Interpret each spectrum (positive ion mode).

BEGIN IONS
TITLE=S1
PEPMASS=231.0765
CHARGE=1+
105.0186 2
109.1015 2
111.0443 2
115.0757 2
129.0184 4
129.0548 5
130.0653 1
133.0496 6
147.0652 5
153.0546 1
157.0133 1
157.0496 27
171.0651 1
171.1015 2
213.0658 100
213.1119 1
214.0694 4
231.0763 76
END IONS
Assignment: Losses from the precursor: H2O to 213.0658. Tentative formulas, best first: C12H11N2O3+ (43% of fragment height). The first would be C12H10N2O3 as [M+H]+. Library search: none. It comes off at 24.9 min.

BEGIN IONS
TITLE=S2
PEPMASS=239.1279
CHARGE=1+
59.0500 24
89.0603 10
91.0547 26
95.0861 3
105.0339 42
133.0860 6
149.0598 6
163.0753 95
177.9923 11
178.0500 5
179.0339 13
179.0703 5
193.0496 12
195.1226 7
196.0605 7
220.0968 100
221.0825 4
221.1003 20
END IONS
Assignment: C13H19O4+; most likely C13H18O4 as [M+H]+. No structure assigned. This scan alone may not settle the call. (p = 0.91). It comes off at 25.7 min.
Peaks:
- 59.0500 C3H7O+
- 89.0603 C4H9O2+
- 91.0547 C7H7+
- 105.0339 C7H5O+
- 133.0860 C6H13O3+
- 149.0598 C9H9O2+ (C4H10O2 lost)
- 163.0753 C10H11O2+ (C3H8O2 lost)
- 179.0703 C10H11O3+ (C3H8O lost)

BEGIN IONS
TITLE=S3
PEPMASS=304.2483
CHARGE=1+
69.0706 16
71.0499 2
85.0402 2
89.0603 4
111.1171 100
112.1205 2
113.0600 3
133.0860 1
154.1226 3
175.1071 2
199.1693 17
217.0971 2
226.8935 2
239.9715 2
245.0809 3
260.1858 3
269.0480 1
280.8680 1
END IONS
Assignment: Likely 2,2,4-Trimethyl-1,3-pentadienol diisobutyrate, CC(C)C(=O)OCC(C)(C)C(OC(=O)C(C)C)C(C)C or a close isomer (C16H30O4, [M+NH4]+). Likely class: Carboxylic acids and derivatives. (p = 0.85). It comes off at 25.5 min.
Peaks:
- 69.0706 C5H9+
- 111.1171 C8H15+
- 199.1693 C12H23O2+
Structure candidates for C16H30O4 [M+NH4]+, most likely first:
- 2,2,4-Trimethyl-1,3-pentadienol diisobutyrate, CC(C)C(=O)OCC(C)(C)C(OC(=O)C(C)C)C(C)C: 43%
- (3-butanoyloxy-2,2,4-trimethylpentyl) butanoate, CCCC(=O)OCC(C)(C)C(OC(=O)CCC)C(C)C: 4%
- not listed: 53%

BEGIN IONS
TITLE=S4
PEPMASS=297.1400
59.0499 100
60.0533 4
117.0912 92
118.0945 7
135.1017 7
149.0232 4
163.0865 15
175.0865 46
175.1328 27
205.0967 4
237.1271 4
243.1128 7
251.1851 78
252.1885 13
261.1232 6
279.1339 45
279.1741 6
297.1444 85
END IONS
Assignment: Low-mass fragments fit 59.0499 C3H7O+. No confident formula. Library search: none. It comes off at 25.6 min.

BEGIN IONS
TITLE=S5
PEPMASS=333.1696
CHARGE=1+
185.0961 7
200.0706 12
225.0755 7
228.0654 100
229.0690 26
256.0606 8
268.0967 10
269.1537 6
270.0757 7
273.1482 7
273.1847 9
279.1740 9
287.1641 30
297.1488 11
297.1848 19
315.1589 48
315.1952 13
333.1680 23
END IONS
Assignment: C19H25O5+; most likely C19H24O5 as [M+H]+. No structure assigned. Much of the strong signal is not assigned to this ion. It comes off at 25.8 min.

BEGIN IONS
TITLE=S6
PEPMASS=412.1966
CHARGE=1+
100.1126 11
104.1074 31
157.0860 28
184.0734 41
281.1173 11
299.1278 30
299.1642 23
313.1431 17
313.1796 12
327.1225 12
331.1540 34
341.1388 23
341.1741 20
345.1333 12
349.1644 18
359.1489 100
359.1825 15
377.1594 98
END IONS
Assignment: Losses from the precursor: H2O + NH3 to 377.1594. Tentative formulas, best first: C20H30NO8+ (88% of fragment height). If C20H30NO8+: assigned ions: 377.1594 C20H25O7+, 359.1489 C20H23O6+, 349.1644 C19H25O6+, 345.1333 C19H21O6+, 341.1388 C20H21O5+, 331.1540 C19H23O5+, 327.1225 C19H19O5+, 313.1431 C19H21O4+, 299.1642 C19H23O3+, 299.1278 C18H19O4+, 281.1173 C18H17O3+, 157.0860 C8H13O3+. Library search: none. It comes off at 25.5 min.

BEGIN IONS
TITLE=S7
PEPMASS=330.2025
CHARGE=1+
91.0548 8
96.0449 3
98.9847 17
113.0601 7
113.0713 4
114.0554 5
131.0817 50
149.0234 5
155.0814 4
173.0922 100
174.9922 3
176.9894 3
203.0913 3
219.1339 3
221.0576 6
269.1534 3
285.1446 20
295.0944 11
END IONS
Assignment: Losses from the precursor: C2H7N to 285.1446. Tentative formulas, best first: C15H28N3O5+ (72% of fragment height). The first would be C15H27N3O5 as [M+H]+. If C15H28N3O5+: peaks explained: 285.1446 C13H21N2O5+, 173.0922 C7H13N2O3+, 155.0814 C7H11N2O2+, 149.0234 C8H5O3+, 131.0817 C5H11N2O2+, 114.0554 C5H8NO2+, 113.0713 C5H9N2O+, 113.0601 C6H9O2+, 91.0548 C7H7+. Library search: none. It comes off at 25.1 min.

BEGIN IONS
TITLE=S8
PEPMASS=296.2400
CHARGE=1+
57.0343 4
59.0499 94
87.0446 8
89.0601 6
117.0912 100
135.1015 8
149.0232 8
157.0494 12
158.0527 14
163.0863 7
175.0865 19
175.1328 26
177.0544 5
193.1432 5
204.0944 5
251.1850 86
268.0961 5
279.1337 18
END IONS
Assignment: Low-mass fragments fit 89.0601 C4H9O2+, 87.0446 C4H7O2+, 59.0499 C3H7O+. No confident formula. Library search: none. It comes off at 25.3 min.

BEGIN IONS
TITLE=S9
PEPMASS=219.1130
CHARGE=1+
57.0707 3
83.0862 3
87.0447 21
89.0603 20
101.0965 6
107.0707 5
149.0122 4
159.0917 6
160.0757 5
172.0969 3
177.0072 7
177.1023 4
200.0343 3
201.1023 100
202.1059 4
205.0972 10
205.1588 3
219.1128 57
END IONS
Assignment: Tentatively N-Acetylserotonin, CC(=O)NCCc1c[nH]c2ccc(O)cc12 or a related isomer (C12H14N2O2, [M+H]+). (p = 0.66). It comes off at 24.9 min.
Peaks:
- 87.0447 C4H7O2+
- 159.0917 C10H11N2+ (C2H4O2 lost)
- 160.0757 C10H10NO+ (C2H5NO lost)
- 201.1023 C12H13N2O+ (H2O lost)
- 205.0972 C11H13N2O2+ (CH2 lost)
- 219.1128 C12H15N2O2+ precursor
Structure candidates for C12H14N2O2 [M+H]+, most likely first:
- N-Acetylserotonin, CC(=O)NCCc1c[nH]c2ccc(O)cc12: 18%
- not listed: 82%

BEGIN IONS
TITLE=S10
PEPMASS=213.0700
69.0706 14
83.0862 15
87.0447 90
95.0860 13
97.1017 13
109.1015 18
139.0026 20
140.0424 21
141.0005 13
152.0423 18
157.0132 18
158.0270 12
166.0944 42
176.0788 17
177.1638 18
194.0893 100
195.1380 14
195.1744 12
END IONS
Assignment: Low-mass fragments fit 109.1015 C8H13+, 97.1017 C7H13+, 95.0860 C7H11+, 87.0447 C4H7O2+, 83.0862 C6H11+, 69.0706 C5H9+. No confident formula. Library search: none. It comes off at 24.9 min.

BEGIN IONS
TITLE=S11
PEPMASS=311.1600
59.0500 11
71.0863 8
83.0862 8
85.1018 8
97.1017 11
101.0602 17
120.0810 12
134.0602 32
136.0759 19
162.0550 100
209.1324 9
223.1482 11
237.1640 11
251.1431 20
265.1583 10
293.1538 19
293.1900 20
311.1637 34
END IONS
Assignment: Ion formula probably C15H23N2O5+. (p = 0.65). It comes off at 25.7 min.
Peaks:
- 59.0500 C3H7O+
- 71.0863 C5H11+
- 83.0862 C6H11+
- 85.1018 C6H13+
- 97.1017 C7H13+
- 101.0602 C5H9O2+
- 120.0810 C8H10N+
- 134.0602 C8H8NO+
- 136.0759 C8H10NO+
- 162.0550 C9H8NO2+
- 311.1637 C15H23N2O5+ precursor

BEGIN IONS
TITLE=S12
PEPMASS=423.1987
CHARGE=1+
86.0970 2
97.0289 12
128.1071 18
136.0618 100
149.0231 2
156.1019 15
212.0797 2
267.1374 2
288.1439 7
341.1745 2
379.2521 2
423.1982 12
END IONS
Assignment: Low-mass fragments fit 97.0289 C5H5O2+. No confident formula. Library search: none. It comes off at 24.9 min.

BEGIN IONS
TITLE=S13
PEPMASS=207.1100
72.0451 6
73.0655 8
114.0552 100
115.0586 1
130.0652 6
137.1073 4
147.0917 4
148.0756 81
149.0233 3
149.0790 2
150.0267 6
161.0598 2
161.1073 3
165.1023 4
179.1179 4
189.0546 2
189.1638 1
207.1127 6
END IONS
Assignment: C11H15N2O2+; most likely C11H14N2O2 as [M+H]+. No structure assigned. (p = 0.85). It comes off at 25.5 min.
Peaks:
- 72.0451 C3H6NO+
- 73.0655 C4H9O+
- 114.0552 C5H8NO2+ (C6H7N lost)
- 130.0652 C9H8N+ (C2H7NO2 lost)
- 148.0756 C9H10NO+ (C2H5NO lost)
- 207.1127 C11H15N2O2+ precursor

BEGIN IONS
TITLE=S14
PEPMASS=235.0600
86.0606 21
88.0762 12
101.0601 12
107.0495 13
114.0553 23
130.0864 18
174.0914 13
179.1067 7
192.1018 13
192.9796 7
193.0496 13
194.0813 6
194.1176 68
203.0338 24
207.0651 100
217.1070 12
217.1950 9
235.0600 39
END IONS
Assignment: Composition C12H11O5+; not identified further. It comes off at 25.6 min.

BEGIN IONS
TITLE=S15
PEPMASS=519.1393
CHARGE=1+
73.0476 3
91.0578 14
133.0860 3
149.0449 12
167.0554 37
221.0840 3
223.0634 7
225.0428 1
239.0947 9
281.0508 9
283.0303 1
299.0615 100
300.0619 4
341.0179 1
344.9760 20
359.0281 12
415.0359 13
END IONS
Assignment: Reads as siloxane background ion. (p = 0.95). It comes off at 25.3 min.

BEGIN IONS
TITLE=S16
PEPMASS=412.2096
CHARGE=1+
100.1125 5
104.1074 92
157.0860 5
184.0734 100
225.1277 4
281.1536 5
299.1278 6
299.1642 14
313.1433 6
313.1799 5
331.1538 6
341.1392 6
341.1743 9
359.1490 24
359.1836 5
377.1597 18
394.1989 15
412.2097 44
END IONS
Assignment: A weak lead: LPC 9:1;O, C17H34NO8P, [M+H]+. (p = 0.84). It comes off at 24.9 min.
Peaks:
- 100.1125 C6H14N+
- 104.1074 C5H14NO+
- 157.0860 C8H13O3+
- 184.0734 C5H15NO4P+
- 225.1277 C16H17O+
- 299.1642 C15H26NO3P+•
- 313.1433 C12H26O7P+ (C5H9NO lost)
- 313.1799 C13H30O6P+ (C4H5NO2 lost)
- 331.1538 C12H28O8P+ (C5H7N lost)
- 341.1743 C14H30O7P+ (C3H5NO lost)
- 359.1836 C14H32O8P+ (C3H3N lost)
- 394.1989 C17H33NO7P+ (H2O lost)
- 412.2097 C17H35NO8P+ precursor

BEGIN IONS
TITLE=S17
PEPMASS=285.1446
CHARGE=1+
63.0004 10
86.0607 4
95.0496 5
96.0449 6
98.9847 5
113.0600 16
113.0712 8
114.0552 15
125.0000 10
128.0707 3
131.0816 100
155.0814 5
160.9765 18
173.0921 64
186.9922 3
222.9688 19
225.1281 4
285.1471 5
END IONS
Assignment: Ion formula probably C13H21N2O5+. (p = 0.73). It comes off at 24.7 min.
Peaks:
- 95.0496 C6H7O+
- 96.0449 C5H6NO+
- 113.0600 C6H9O2+
- 113.0712 C5H9N2O+
- 114.0552 C5H8NO2+
- 131.0816 C5H11N2O2+
- 155.0814 C7H11N2O2+
- 173.0921 C7H13N2O3+
- 285.1471 C13H21N2O5+ precursor
Structure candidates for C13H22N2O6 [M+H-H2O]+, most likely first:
- CC(=O)NC(CCCN(O)C(=O)C=C(C)CCO)C(=O)O: 13%
- not listed: 87%

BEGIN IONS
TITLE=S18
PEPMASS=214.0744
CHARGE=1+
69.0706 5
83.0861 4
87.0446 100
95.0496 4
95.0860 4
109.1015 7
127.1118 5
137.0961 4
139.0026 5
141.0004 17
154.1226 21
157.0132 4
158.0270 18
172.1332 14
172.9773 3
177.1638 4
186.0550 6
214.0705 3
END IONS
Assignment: Low-mass fragments fit 109.1015 C8H13+. Tentative formulas, best first: C6H16NO5S+ (39% of fragment height). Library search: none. It comes off at 24.9 min.

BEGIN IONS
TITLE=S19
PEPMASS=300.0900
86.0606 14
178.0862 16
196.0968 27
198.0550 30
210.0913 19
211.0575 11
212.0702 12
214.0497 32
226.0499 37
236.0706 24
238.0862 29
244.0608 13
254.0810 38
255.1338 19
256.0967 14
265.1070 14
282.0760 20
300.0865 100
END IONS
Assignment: Low-mass fragments fit 86.0606 C4H8NO+. No confident formula. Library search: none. It comes off at 25.5 min.

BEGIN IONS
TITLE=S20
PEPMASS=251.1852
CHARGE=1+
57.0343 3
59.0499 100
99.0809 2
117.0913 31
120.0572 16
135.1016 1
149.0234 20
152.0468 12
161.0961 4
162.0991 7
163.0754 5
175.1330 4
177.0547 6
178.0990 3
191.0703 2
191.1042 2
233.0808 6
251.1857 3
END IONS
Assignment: Tentatively Tetrapropylene glycol, CC(O)COC(C)COC(C)COC(C)CO (C12H26O5, [M+H]+). Likely class: Organooxygen compounds. (p = 0.50). It comes off at 25.8 min.
Peaks:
- 59.0499 C3H7O+
- 117.0913 C6H13O2+
- 175.1330 C9H19O3+ (C3H8O2 lost)
- 251.1857 C12H27O5+ precursor
Structure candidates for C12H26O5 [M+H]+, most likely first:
- Tetrapropylene glycol, CC(O)COC(C)COC(C)COC(C)CO: 50%
- CC(O)COCC(C)OC(C)COCC(C)O: 7%
- 1-[2-[2-(2-hydroxypropoxy)propoxy]propoxy]propan-2-ol, CC(O)COCC(C)OCC(C)OCC(C)O: 6%
- 3-[3-[3-(3-hydroxypropoxy)propoxy]propoxy]propan-1-ol, OCCCOCCCOCCCOCCCO: 4%
- not listed: 33%

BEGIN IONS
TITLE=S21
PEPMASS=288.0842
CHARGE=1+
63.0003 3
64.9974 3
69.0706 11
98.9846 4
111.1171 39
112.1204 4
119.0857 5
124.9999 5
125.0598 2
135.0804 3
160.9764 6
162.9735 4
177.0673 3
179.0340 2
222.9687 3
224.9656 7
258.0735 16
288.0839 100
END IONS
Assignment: C13H15NNaO5+; most likely C13H15NO5 as [M+Na]+. No structure assigned. It comes off at 25.4 min.

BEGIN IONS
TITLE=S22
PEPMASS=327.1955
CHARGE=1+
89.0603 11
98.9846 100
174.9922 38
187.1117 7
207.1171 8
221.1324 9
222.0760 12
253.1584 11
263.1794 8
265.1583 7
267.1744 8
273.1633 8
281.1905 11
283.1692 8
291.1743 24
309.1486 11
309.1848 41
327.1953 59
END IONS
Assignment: Ion formula probably C21H27O3+. It comes off at 25.6 min.

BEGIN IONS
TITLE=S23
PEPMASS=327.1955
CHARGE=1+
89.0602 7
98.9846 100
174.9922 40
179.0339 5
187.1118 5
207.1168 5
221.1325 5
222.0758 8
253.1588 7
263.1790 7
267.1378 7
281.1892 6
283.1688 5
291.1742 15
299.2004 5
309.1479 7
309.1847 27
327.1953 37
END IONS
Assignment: Ion formula probably C21H27O3+. It comes off at 25.0 min.

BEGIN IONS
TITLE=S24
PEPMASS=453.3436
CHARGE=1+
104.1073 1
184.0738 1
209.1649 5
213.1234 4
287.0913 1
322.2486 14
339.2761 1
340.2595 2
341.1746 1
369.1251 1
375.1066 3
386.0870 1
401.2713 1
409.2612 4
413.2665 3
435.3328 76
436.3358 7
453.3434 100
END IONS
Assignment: C24H45N4O4+; most likely C24H44N4O4 as [M+H]+. No structure assigned. (p = 0.88). It comes off at 24.9 min.
Peaks:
- 209.1649 C12H21N2O+
- 213.1234 C10H17N2O3+
- 322.2486 C18H32N3O2+
- 435.3328 C24H43N4O3+ (H2O lost)
- 453.3434 C24H45N4O4+ precursor
Structure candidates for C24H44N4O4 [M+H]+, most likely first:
- O=C1CCCCCNC(=O)CCCCCNC(=O)CCCCCNC(=O)CCCCCN1: 56%
- not listed: 44%

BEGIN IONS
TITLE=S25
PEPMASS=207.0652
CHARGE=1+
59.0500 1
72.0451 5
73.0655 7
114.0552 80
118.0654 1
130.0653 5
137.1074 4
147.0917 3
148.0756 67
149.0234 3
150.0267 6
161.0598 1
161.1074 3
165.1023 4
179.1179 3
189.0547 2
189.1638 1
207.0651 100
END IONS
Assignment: Ion formula probably C11H11O4+. This spectrum alone may not be enough to confirm it. Much of the strong signal is not assigned to this ion. It comes off at 25.4 min.

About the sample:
Sample origin: Aspergillus nidulans
Mass spectrometer: Q Exactive
Preparation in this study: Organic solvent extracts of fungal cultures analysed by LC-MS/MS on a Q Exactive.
This injection: extract: organic solvent extract; strain: FGSC A4; genotype: wild type
Project: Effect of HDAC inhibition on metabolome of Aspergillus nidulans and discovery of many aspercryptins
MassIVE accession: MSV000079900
